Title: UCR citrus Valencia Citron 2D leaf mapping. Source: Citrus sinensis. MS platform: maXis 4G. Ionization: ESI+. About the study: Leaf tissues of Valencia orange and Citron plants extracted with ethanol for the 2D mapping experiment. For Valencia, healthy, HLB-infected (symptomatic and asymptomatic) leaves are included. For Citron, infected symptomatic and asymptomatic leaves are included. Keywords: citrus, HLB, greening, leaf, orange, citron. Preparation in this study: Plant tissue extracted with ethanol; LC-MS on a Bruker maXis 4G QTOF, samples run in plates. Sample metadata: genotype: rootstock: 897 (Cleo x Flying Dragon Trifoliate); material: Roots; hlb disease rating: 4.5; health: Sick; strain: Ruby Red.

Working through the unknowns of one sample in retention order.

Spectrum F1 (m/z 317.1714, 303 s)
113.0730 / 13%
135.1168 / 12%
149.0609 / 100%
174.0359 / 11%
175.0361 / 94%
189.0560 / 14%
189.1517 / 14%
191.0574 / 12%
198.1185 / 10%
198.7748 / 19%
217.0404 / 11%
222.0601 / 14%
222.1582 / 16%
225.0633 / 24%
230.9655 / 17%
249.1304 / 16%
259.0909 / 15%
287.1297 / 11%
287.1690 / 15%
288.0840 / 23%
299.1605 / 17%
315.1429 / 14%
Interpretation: Mass differences fit H2O to 299.1605. Fragments with one fitting formula: 135.1168 C10H15+.

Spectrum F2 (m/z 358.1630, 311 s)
119.0568 / 5%
120.0434 / 100% (C7H6NO+)
121.0459 / 13%
138.0575 / 8%
187.0729 / 4%
203.1046 / 7% (C13H15O2+ (C7H9NO3 lost))
204.0700 / 6%
204.1000 / 75% (C12H14NO2+ (C8H10O3 lost))
205.1054 / 9%
262.1176 / 4%
273.0606 / 7%
288.9216 / 6%
298.8751 / 4%
306.2347 / 4%
309.0796 / 5%
315.8040 / 4%
321.0192 / 4%
323.8788 / 4%
340.1566 / 10% (C20H22NO4+ (H2O lost))
340.9106 / 4%
350.8554 / 4%
356.1549 / 5%
Interpretation: Composition C20H24NO5+; not identified further. A better scan would help confirm this.

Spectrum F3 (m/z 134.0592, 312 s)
91.0544 / 5% (C7H7+ (HNCO lost))
116.0493 / 5% (C8H6N+ (H2O lost))
134.0606 / 100% (C8H8NO+ (precursor))
Interpretation: Ion formula probably C8H8NO+. Possibly formed in the source.

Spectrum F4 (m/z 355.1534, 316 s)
113.0583 / 12% (C6H9O2+)
189.0547 / 28% (C11H9O3+ (C10H14O2 lost))
201.0558 / 3%
203.0715 / 3%
213.0551 / 3%
243.1005 / 100% (C15H15O3+ (C6H8O2 lost))
244.1051 / 15%
255.1008 / 38% (C16H15O3+ (C5H8O2 lost))
349.0588 / 3%
355.1555 / 7% (C21H23O5+ (precursor))
Interpretation: Ion formula probably C21H23O5+.

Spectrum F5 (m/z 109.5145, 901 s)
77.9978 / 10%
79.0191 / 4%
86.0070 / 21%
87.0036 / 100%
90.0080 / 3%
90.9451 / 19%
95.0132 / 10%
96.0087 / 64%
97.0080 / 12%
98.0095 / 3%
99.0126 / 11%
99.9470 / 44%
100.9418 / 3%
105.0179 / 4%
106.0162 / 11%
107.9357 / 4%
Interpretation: Unassigned.
